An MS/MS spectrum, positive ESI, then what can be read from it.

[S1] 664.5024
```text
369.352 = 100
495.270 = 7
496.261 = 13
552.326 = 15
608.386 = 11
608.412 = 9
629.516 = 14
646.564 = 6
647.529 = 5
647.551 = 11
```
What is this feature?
Best ion formula, uncertain: C39H70NO5S+. This scan alone may not settle the call. Estimated probability 0.71. It comes off at 646 s.
Peak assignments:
  m/z 369.352 C27H45+

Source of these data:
Species: Homo sapiens
Treatment: subcutaneous leptin
Time: 1 month
Method: positive mode QTOF
Clinical group: fatty liver disease (NAFLD)
Material: serum
Data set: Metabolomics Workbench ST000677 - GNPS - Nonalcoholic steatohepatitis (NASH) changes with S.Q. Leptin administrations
